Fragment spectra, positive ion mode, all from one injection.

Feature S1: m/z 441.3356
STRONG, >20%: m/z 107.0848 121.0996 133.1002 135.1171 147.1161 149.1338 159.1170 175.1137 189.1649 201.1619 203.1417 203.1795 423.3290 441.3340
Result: Ion formula C29H45O3+; adduct and structure open. It comes off at 402 s.

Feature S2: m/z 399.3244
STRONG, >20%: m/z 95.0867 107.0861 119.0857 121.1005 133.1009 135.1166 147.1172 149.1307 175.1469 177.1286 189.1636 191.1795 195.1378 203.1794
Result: Ion formula probably C27H43O2+. It comes off at 408 s.
Peak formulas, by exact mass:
  m/z 107.0861 C8H11+
  m/z 119.0857 C9H11+
  m/z 189.1636 C14H21+
  m/z 191.1795 C14H23+
  m/z 195.1378 C12H19O2+
  m/z 203.1794 C15H23+ (loss of C12H20O2)

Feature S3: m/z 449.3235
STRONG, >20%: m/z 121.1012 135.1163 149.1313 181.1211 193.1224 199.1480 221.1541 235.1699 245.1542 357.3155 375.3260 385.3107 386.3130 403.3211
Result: Ion formula probably C27H45O5+. A better scan would help confirm this. It comes off at 404 s.
Peak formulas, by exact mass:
  m/z 193.1224 C12H17O2+
  m/z 199.1480 C15H19+
  m/z 221.1541 C14H21O2+
  m/z 235.1699 C15H23O2+
  m/z 245.1542 C16H21O2+
  m/z 357.3155 C25H41O+ (loss of C2H4O4)
  m/z 375.3260 C25H43O2+ (loss of C2H2O3)
  m/z 385.3107 C26H41O2+ (loss of CH2O2 + H2O)
  m/z 403.3211 C26H43O3+ (loss of CH2O2)

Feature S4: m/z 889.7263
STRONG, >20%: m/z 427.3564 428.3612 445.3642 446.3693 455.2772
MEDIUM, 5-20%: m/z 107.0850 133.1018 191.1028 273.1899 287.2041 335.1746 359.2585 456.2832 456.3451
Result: Ion formula C58H97O6+; adduct and structure open. A better scan would help confirm this. It comes off at 397 s.

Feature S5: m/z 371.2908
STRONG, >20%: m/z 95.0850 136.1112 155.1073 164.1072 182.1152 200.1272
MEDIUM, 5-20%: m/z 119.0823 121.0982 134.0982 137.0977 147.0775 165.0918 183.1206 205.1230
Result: Ion formula C20H39N2O4+; adduct and structure open. A better scan would help confirm this. It comes off at 412 s.
Peak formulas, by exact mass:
  m/z 95.0850 C7H11+
  m/z 119.0823 C4H11N2O2+
  m/z 136.1112 C9H14N+
  m/z 155.1073 C9H15O2+
  m/z 164.1072 C10H14NO+
  m/z 165.0918 C10H13O2+
  m/z 200.1272 C10H18NO3+ (loss of C10H21NO)

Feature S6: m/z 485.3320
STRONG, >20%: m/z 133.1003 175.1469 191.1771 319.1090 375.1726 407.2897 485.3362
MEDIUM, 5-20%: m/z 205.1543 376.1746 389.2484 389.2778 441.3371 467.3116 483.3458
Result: Formula: undetermined. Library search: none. It comes off at 408 s.

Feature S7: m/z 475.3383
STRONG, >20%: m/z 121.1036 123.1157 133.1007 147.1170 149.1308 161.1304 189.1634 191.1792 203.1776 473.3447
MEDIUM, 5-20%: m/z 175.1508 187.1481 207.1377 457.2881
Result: Formula: undetermined. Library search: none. It comes off at 405 s.

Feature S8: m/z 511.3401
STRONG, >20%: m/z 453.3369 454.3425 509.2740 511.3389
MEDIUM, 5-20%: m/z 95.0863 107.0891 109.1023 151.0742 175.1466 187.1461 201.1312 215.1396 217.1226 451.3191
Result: Ion formula probably C30H48NaO5+. Another ion of the same compound would help confirm this. It comes off at 408 s.
Peak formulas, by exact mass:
  m/z 95.0863 C7H11+
  m/z 151.0742 C9H11O2+
  m/z 215.1396 C13H20NaO+
  m/z 217.1226 C14H17O2+
  m/z 453.3369 C30H45O3+ (loss of H3NaO2)
  m/z 511.3389 precursor

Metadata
Species: Atta texana
Mass spectrometer: maXis
Extract: dichloromethane-methanol (2:1)
Method: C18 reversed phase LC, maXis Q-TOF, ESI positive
Setting: fungus garden layer C
Material: fungus garden
Dataset: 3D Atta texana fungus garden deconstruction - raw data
Tags: Atta texana, Fungus-growing Atta texana
